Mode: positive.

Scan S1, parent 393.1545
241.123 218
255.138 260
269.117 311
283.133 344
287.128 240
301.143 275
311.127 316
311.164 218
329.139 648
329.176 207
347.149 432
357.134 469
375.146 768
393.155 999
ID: The ion is C20H25O8+. It comes off at 285 s.
Peak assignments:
  393.155 C20H25O8+ precursor
  357.134 C20H21O6+ (2 H2O lost)
  347.149 C19H23O6+ (CH2O2 lost)
  329.139 C19H21O5+ (CH2O2 + H2O lost)
  311.127 C19H19O4+ (CH6O4 lost)
  301.143 C18H21O4+ (C2H4O4 lost)
  287.128 C17H19O4+
  283.133 C18H19O3+
  269.117 C17H17O3+
  255.138 C17H19O2+
  241.123 C16H17O2+

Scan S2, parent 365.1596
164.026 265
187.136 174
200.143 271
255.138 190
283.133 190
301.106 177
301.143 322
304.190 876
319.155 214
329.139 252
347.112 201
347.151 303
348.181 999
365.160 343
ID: C19H25O7+; most likely C19H24O7 as [M+H]+. No structure assigned. It comes off at 287 s.
Peak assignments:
  365.160 C19H25O7+ precursor
  329.139 C19H21O5+ (2 H2O lost)
  319.155 C18H23O5+ (CH2O2 lost)
  301.143 C18H21O4+ (CH2O2 + H2O lost)
  301.106 C17H17O5+ (C2H8O2 lost)
  283.133 C18H19O3+ (CH6O4 lost)
  255.138 C17H19O2+

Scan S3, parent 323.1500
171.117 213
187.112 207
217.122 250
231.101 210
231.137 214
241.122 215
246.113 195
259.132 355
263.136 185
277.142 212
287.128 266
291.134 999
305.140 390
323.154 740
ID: Mass differences fit H2O to 305.140. Small ions: 171.117 C13H15+. No formula scored well. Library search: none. It comes off at 288 s.

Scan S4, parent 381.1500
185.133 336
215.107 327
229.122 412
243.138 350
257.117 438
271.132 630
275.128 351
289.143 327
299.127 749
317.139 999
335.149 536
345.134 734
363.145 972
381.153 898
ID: No formula scored well. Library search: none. It comes off at 291 s.

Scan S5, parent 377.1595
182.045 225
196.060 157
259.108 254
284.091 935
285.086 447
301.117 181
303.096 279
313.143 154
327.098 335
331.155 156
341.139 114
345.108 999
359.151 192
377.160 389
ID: The ion is C20H25O7+. A better scan would help confirm this. Some main peaks are unassigned, so the spectrum may be mixed. It comes off at 292 s.

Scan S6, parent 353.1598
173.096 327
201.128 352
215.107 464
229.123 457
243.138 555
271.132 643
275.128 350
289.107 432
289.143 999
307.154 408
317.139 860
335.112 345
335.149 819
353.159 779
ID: C18H25O7+; most likely C18H24O7 as [M+H]+. No structure assigned. It comes off at 295 s.
Peak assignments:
  353.159 C18H25O7+ precursor
  335.149 C18H23O6+ (H2O lost)
  317.139 C18H21O5+ (2 H2O lost)
  307.154 C17H23O5+ (CH2O2 lost)
  289.143 C17H21O4+ (CH2O2 + H2O lost)
  289.107 C16H17O5+ (C2H8O2 lost)
  275.128 C16H19O4+ (C2H6O3 lost)
  271.132 C17H19O3+ (CH6O4 lost)
  243.138 C16H19O2+
  229.123 C15H17O2+
  215.107 C14H15O2+
  201.128 C14H17O+
  173.096 C12H13O+
Structure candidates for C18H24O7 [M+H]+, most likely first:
  CC(O)C1OC(=O)CC2C1CC1OC(=O)C3(C)C(O)C4OC4C2(C)C13 (in silico), p=13%
  something else, p=87%

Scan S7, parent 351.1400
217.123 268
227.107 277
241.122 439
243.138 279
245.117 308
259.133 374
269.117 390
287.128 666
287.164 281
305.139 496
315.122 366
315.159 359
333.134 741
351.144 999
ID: Likely calcium adduct ion: CaC18H28O2Cl+. It comes off at 295 s.

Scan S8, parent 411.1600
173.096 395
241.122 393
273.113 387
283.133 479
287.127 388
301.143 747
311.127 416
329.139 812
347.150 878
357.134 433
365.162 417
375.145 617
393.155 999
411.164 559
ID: Likely calcium adduct ion: CaC15H33NO7S+. It comes off at 295 s.

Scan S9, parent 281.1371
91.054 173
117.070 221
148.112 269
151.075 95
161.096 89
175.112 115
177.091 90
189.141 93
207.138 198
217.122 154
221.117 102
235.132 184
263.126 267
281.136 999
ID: Mass differences fit H2O to 263.126, CH2O2 to 235.132, CH2O2 + H2O to 217.122, C2H2O3 to 207.138. Small ions: 148.112 C10H14N+, 117.070 C9H9+, 91.054 C7H7+. Often a marker: 91.054 (benzyl or tropylium); isomers are possible. No formula scored well. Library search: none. It comes off at 300 s.

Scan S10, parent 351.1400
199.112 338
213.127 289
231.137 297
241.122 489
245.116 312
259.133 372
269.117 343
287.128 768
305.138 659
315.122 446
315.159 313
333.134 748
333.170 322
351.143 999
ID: No formula scored well. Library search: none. It comes off at 301 s.

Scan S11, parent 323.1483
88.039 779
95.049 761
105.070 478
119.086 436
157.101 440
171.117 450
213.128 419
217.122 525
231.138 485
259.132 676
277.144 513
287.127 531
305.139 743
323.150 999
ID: C17H23O6+; most likely C17H22O6 as [M+H]+. No structure assigned. It comes off at 302 s.
Peak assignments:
  323.150 C17H23O6+ precursor
  305.139 C17H21O5+ (H2O lost)
  287.127 C17H19O4+ (2 H2O lost)
  277.144 C16H21O4+ (CH2O2 lost)
  259.132 C16H19O3+ (CH2O2 + H2O lost)
  231.138 C15H19O2+ (C2H4O4 lost)
  217.122 C14H17O2+
  213.128 C15H17O+
  171.117 C13H15+
  157.101 C12H13+
  119.086 C9H11+
  105.070 C8H9+
  95.049 C6H7O+

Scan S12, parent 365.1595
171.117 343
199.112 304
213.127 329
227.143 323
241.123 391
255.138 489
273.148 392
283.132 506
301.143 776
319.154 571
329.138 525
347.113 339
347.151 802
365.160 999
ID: C19H25O7+; most likely C19H24O7 as [M+H]+. No structure assigned. It comes off at 303 s.
Peak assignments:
  365.160 C19H25O7+ precursor
  329.138 C19H21O5+ (2 H2O lost)
  319.154 C18H23O5+ (CH2O2 lost)
  301.143 C18H21O4+ (CH2O2 + H2O lost)
  283.132 C18H19O3+ (CH6O4 lost)
  273.148 C17H21O3+ (C2H4O4 lost)
  255.138 C17H19O2+
  241.123 C16H17O2+
  227.143 C16H19O+
  213.127 C15H17O+
  199.112 C14H15O+
  171.117 C13H15+

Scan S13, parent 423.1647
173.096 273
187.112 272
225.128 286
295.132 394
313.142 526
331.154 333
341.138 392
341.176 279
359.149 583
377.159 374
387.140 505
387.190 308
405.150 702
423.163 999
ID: C21H27O9+; most likely C21H26O9 as [M+H]+. No structure assigned. Likely class: Prenol lipids. It comes off at 307 s.
Peak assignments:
  423.163 C21H27O9+ precursor
  377.159 C20H25O7+ (CH2O2 lost)
  359.149 C20H23O6+ (CH2O2 + H2O lost)
  341.138 C20H21O5+ (CH6O4 lost)
  331.154 C19H23O5+ (C2H4O4 lost)
  313.142 C19H21O4+
  295.132 C19H19O3+
  225.128 C16H17O+
  187.112 C13H15O+
  173.096 C12H13O+

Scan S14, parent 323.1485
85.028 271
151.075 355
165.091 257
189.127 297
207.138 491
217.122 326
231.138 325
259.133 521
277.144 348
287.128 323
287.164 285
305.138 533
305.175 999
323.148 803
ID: C17H23O6+; most likely C17H22O6 as [M+H]+. No structure assigned. It comes off at 310 s.
Peak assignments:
  323.148 C17H23O6+ precursor
  305.138 C17H21O5+ (H2O lost)
  287.128 C17H19O4+ (2 H2O lost)
  277.144 C16H21O4+ (CH2O2 lost)
  259.133 C16H19O3+ (CH2O2 + H2O lost)
  231.138 C15H19O2+ (C2H4O4 lost)
  217.122 C14H17O2+
  207.138 C13H19O2+
  189.127 C13H17O+
  165.091 C10H13O2+
  151.075 C9H11O2+
  85.028 C4H5O2+

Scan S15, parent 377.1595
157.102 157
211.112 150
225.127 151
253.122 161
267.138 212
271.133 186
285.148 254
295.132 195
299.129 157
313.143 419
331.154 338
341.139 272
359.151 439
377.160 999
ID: The ion is C20H25O7+. It comes off at 311 s.
Peak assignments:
  377.160 C20H25O7+ precursor
  341.139 C20H21O5+ (2 H2O lost)
  331.154 C19H23O5+ (CH2O2 lost)
  313.143 C19H21O4+ (CH2O2 + H2O lost)
  299.129 C18H19O4+ (C2H6O3 lost)
  295.132 C19H19O3+ (CH6O4 lost)
  285.148 C18H21O3+ (C2H4O4 lost)
  271.133 C17H19O3+
  267.138 C18H19O2+
  253.122 C17H17O2+
  225.127 C16H17O+
  211.112 C15H15O+
  157.102 C12H13+

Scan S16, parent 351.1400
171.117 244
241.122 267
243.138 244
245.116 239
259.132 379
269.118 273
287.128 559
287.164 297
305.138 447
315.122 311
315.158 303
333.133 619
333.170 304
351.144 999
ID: Small ions: 171.117 C13H15+. No formula scored well. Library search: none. It comes off at 312 s.

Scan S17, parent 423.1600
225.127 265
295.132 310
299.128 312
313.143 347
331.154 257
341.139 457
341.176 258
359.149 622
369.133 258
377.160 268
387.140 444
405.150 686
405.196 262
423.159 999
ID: Likely calcium adduct ion: CaC16H33NO7S+. A better scan would help confirm this. It comes off at 312 s.

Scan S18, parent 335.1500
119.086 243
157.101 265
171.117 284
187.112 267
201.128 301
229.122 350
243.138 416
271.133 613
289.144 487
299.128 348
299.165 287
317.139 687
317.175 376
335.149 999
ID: C18H23O6+; most likely C18H22O6 as [M+H]+. No structure assigned. It comes off at 312 s.
Peak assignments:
  335.149 C18H23O6+ precursor
  317.139 C18H21O5+ (H2O lost)
  299.128 C18H19O4+ (2 H2O lost)
  289.144 C17H21O4+ (CH2O2 lost)
  271.133 C17H19O3+ (CH2O2 + H2O lost)
  243.138 C16H19O2+ (C2H4O4 lost)
  229.122 C15H17O2+
  201.128 C14H17O+
  187.112 C13H15O+
  171.117 C13H15+
  157.101 C12H13+
  119.086 C9H11+

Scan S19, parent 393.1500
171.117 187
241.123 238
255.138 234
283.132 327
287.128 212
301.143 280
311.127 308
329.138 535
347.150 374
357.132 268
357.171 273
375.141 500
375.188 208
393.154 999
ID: Likely calcium adduct ion: CaC15H31NO6S+. It comes off at 313 s.

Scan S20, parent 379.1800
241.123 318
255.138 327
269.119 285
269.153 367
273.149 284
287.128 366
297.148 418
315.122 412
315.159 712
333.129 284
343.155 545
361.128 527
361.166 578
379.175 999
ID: Likely calcium adduct ion: CaC16H34NO4Cl+. It comes off at 314 s.

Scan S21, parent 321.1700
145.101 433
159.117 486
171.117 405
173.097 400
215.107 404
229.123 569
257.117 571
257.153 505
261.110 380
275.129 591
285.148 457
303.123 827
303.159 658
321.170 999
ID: C18H25O5+; most likely C18H24O5 as [M+H]+. No structure assigned. It comes off at 316 s.
Peak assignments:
  321.170 C18H25O5+ precursor
  303.159 C18H23O4+ (H2O lost)
  285.148 C18H21O3+ (2 H2O lost)
  275.129 C16H19O4+ (C2H6O lost)
  257.153 C17H21O2+ (CH2O2 + H2O lost)
  257.117 C16H17O3+ (C2H8O2 lost)
  229.123 C15H17O2+ (C3H8O3 lost)
  215.107 C14H15O2+
  173.097 C12H13O+
  171.117 C13H15+
  159.117 C12H15+

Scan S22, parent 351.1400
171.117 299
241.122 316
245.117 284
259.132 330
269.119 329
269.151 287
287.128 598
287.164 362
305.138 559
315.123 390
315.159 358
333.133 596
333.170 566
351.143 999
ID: Likely calcium adduct ion: CaC18H28O2Cl+. It comes off at 318 s.

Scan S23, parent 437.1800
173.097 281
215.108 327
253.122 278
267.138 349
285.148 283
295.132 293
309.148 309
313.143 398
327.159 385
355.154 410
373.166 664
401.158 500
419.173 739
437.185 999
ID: No formula scored well. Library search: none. It comes off at 319 s.

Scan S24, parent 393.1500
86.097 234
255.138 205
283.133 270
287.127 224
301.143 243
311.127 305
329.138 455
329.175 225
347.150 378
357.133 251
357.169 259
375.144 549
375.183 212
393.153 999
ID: Likely calcium adduct ion: CaC15H31NO6S+. It comes off at 319 s.

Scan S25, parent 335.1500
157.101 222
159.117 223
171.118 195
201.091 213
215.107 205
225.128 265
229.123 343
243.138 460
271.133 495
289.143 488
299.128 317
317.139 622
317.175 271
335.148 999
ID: C18H23O6+; most likely C18H22O6 as [M+H]+. No structure assigned. It comes off at 320 s.
Peak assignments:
  335.148 C18H23O6+ precursor
  317.139 C18H21O5+ (H2O lost)
  299.128 C18H19O4+ (2 H2O lost)
  289.143 C17H21O4+ (CH2O2 lost)
  271.133 C17H19O3+ (CH2O2 + H2O lost)
  243.138 C16H19O2+ (C2H4O4 lost)
  229.123 C15H17O2+
  225.128 C16H17O+
  215.107 C14H15O2+
  201.091 C13H13O2+
  171.118 C13H15+
  159.117 C12H15+
  157.101 C12H13+

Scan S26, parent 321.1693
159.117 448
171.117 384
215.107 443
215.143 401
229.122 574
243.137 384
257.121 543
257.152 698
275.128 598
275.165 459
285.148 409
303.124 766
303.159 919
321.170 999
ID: C18H25O5+; most likely C18H24O5 as [M+H]+. No structure assigned. It comes off at 322 s.
Peak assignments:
  321.170 C18H25O5+ precursor
  303.159 C18H23O4+ (H2O lost)
  285.148 C18H21O3+ (2 H2O lost)
  275.165 C17H23O3+ (CH2O2 lost)
  275.128 C16H19O4+ (C2H6O lost)
  243.137 C16H19O2+ (C2H6O3 lost)
  229.122 C15H17O2+ (C3H8O3 lost)
  215.143 C15H19O+
  215.107 C14H15O2+
  171.117 C13H15+
  159.117 C12H15+

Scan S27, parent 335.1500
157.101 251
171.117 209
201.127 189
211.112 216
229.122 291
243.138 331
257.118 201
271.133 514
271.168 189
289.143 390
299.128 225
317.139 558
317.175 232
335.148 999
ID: C18H23O6+; most likely C18H22O6 as [M+H]+. No structure assigned. It comes off at 325 s.
Peak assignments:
  335.148 C18H23O6+ precursor
  317.139 C18H21O5+ (H2O lost)
  299.128 C18H19O4+ (2 H2O lost)
  289.143 C17H21O4+ (CH2O2 lost)
  271.133 C17H19O3+ (CH2O2 + H2O lost)
  257.118 C16H17O3+ (C2H6O3 lost)
  243.138 C16H19O2+ (C2H4O4 lost)
  229.122 C15H17O2+
  211.112 C15H15O+
  201.127 C14H17O+
  171.117 C13H15+
  157.101 C12H13+

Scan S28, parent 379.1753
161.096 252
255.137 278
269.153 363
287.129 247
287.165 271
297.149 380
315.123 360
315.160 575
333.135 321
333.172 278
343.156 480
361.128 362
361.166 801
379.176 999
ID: C20H27O7+; most likely C20H26O7 as [M+H]+. No structure assigned. It comes off at 326 s.
Peak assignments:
  379.176 C20H27O7+ precursor
  333.135 C18H21O6+ (C2H6O lost)
  315.160 C19H23O4+ (CH2O2 + H2O lost)
  315.123 C18H19O5+ (C2H8O2 lost)
  297.149 C19H21O3+ (CH6O4 lost)
  287.165 C18H23O3+ (C2H4O4 lost)
  287.129 C17H19O4+ (C3H8O3 lost)
  269.153 C18H21O2+
  255.137 C17H19O2+
  161.096 C11H13O+

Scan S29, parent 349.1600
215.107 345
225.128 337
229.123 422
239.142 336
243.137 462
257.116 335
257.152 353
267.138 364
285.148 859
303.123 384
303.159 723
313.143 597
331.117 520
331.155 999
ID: No formula scored well. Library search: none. It comes off at 328 s.

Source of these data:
Source given for the study: environmental samples
Acquired on: Q Exactive
Material: seawater dissolved organic matter
Extract: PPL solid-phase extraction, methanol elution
Latitude and longitude as deposited: 34.85 N, 121.59 W
Method: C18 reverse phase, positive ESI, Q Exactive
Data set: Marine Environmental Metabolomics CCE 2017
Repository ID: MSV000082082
